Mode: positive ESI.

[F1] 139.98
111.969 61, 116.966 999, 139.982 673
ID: Likely inorganic or metal-containing ion. A better scan would help confirm this. Elutes at 327 s.

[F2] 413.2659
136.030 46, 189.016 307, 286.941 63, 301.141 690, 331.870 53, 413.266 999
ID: No confident match or formula. Elutes at 328 s.

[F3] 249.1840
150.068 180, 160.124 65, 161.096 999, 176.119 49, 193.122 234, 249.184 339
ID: Unknown. Elutes at 328 s.

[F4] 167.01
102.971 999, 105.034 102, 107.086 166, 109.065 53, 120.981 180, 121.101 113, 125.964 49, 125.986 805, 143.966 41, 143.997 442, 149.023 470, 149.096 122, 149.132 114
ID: Unassigned. Elutes at 328 s.

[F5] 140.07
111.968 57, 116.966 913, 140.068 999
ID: Likely inorganic or metal-containing ion. Elutes at 328 s.

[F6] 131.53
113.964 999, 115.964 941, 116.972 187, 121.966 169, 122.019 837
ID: Likely inorganic or metal-containing ion. Elutes at 330 s.

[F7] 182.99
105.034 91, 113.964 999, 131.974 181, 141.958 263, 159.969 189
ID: Likely inorganic or metal-containing ion. Elutes at 330 s.

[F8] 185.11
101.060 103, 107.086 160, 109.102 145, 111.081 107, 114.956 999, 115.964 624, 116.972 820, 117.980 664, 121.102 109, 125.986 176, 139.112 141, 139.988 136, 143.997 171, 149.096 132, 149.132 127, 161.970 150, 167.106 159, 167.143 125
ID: Likely inorganic or metal-containing ion. A better scan would help confirm this. Elutes at 330 s.

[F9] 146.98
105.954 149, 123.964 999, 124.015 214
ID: Likely inorganic or metal-containing ion. A better scan would help confirm this. Elutes at 331 s.

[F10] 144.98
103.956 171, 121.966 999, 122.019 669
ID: Likely inorganic or metal-containing ion. A better scan would help confirm this. Elutes at 332 s.

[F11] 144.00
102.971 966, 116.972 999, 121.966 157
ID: Likely inorganic or metal-containing ion. A better scan would help confirm this. Elutes at 333 s.

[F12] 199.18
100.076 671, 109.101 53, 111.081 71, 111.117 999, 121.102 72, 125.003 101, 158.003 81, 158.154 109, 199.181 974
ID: Small ions: 111.117 C8H15+. Elutes at 333 s.

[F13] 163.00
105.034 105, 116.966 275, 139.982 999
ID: Likely inorganic or metal-containing ion. Elutes at 333 s.

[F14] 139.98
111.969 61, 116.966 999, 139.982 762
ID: Likely inorganic or metal-containing ion. A better scan would help confirm this. Elutes at 333 s.

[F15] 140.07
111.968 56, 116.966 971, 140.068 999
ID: Likely inorganic or metal-containing ion. Elutes at 334 s.

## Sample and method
Acquired on: qExactive
This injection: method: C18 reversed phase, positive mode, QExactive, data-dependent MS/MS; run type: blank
Project: Fermentation Festival Samples GNPS
Tags: Fermentation
Repository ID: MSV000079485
